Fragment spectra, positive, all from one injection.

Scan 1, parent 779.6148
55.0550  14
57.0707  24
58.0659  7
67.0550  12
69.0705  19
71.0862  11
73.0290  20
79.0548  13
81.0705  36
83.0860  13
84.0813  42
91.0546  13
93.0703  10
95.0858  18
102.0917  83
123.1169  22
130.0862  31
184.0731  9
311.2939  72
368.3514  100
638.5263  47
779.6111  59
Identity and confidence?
Fragments with one fitting formula: 84.0813 C5H10N+, 81.0705 C6H9+, 57.0707 C4H9+. Commonly read as 84.0813 (lysine or pipecolate immonium), though other structures fit. Retention 8.3 min. Collision energy 40.

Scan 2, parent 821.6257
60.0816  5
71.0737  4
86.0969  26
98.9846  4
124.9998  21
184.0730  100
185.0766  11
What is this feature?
Probably PC O-40:6, C48H86NO7P, as [M+H]+. The selected precursor is its M+1 isotope peak. Confidence 0.70. Retention 8.3 min. Collision energy 40.

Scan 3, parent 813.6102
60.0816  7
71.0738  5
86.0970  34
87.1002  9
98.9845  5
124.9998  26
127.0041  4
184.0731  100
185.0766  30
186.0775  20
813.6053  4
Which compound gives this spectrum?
Ion formula probably C45H86N2O8P+. Retention 8.3 min. Collision energy 40.

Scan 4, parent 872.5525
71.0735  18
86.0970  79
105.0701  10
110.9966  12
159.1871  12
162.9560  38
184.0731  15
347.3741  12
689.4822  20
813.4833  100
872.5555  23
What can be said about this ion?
A weak lead: PC 40:6, C48H84NO8P, [M+K]+. This ion alone may not settle the call. Confidence 0.67. Retention 8.3 min. Collision energy 40.

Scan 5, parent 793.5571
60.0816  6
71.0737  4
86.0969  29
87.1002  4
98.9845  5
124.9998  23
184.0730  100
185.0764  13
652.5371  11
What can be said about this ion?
Composition C45H79NO8P+; not identified further. The selected precursor is its M+1 isotope peak. Confidence 0.97. The spectrum may be mixed. Retention 8.3 min. Collision energy 40.

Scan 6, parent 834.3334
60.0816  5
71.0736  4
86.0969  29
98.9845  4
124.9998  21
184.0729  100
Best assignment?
Fragments with one fitting formula: 86.0969 C5H12N+, 60.0816 C3H10N+. The spectrum may be mixed. Retention 8.3 min. Collision energy 40.

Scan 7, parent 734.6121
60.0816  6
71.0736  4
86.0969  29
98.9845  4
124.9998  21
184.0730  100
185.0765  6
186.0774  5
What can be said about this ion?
Fragments with one fitting formula: 86.0969 C5H12N+, 60.0816 C3H10N+. The spectrum may be mixed. Retention 8.3 min. Collision energy 40.

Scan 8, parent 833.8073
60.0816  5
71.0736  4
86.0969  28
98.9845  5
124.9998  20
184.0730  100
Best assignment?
Fragments with one fitting formula: 86.0969 C5H12N+, 60.0816 C3H10N+. The spectrum may be mixed. Retention 8.3 min. Collision energy 40.

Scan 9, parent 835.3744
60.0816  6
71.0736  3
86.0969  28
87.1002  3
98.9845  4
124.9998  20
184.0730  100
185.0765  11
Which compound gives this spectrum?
Fragments with one fitting formula: 86.0969 C5H12N+, 60.0816 C3H10N+. The spectrum may be mixed. Retention 8.4 min. Collision energy 40.

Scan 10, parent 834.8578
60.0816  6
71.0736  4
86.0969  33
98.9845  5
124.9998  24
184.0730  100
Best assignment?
Fragments with one fitting formula: 86.0969 C5H12N+, 60.0816 C3H10N+. The spectrum may be mixed. Retention 8.4 min. Collision energy 40.

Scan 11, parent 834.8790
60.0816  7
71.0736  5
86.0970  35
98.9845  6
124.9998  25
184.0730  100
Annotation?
Fragments with one fitting formula: 86.0970 C5H12N+, 60.0816 C3H10N+. The spectrum may be mixed. Retention 8.4 min. Collision energy 40.

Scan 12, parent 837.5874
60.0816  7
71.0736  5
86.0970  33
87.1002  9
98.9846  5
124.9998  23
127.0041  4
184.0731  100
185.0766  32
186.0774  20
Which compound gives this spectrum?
Fragments with one fitting formula: 86.0970 C5H12N+, 60.0816 C3H10N+. The spectrum may be mixed. Retention 8.4 min. Collision energy 40.

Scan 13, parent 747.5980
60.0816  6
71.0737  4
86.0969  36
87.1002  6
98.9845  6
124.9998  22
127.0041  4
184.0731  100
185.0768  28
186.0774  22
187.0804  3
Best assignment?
Candidate ion formulas, none certain: C41H84N2O7P+, score 0.17. Fragments with one fitting formula: 86.0969 C5H12N+, 60.0816 C3H10N+. Retention 8.4 min. Collision energy 40.

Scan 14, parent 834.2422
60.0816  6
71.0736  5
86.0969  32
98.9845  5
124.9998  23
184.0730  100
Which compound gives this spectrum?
Fragments with one fitting formula: 86.0969 C5H12N+, 60.0816 C3H10N+. The spectrum may be mixed. Retention 8.4 min. Collision energy 40.

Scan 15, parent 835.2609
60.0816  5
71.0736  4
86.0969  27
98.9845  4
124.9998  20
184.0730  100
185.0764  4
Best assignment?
Fragments with one fitting formula: 86.0969 C5H12N+, 60.0816 C3H10N+. The spectrum may be mixed. Retention 8.4 min. Collision energy 40.

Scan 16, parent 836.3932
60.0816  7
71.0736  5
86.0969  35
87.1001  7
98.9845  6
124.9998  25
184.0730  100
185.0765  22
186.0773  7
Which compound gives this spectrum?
Fragments with one fitting formula: 86.0969 C5H12N+, 60.0816 C3H10N+. The spectrum may be mixed. Retention 8.4 min. Collision energy 40.

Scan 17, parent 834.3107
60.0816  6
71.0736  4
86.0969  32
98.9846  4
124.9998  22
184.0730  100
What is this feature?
Fragments with one fitting formula: 86.0969 C5H12N+, 60.0816 C3H10N+. The spectrum may be mixed. Retention 8.4 min. Collision energy 40.

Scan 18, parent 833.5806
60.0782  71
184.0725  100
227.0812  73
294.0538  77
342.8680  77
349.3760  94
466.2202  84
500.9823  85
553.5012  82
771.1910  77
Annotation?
Ion formula probably C47H82N2O8P+. The spectrum may be mixed. Retention 8.4 min. Collision energy 40.

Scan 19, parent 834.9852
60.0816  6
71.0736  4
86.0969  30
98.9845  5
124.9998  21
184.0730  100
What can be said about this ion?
Fragments with one fitting formula: 86.0969 C5H12N+, 60.0816 C3H10N+. The spectrum may be mixed. Retention 8.4 min. Collision energy 40.

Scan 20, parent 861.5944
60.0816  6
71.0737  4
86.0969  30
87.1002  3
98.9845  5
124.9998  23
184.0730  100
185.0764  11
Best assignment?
Fragments with one fitting formula: 86.0969 C5H12N+, 60.0816 C3H10N+. The spectrum may be mixed. Retention 8.4 min. Collision energy 40.

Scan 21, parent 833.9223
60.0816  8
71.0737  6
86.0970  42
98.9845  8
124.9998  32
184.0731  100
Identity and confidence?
Fragments with one fitting formula: 86.0970 C5H12N+, 60.0816 C3H10N+. The spectrum may be mixed. Retention 8.5 min. Collision energy 40.

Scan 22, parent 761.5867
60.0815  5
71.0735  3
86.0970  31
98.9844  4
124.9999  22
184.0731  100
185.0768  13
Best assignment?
Fragments with one fitting formula: 86.0970 C5H12N+, 60.0815 C3H10N+. Retention 8.5 min. Collision energy 40.

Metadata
Sample origin: Mus musculus
Acquired on: Thermo Q Exactive Plus Orbitrap
Method: positive ion mode, reversed phase C18
Treatment: sham surgery (control)
Time: 2 weeks post-surgery
Material: heart
Genotype: Fgf21 floxed control (wild type)
This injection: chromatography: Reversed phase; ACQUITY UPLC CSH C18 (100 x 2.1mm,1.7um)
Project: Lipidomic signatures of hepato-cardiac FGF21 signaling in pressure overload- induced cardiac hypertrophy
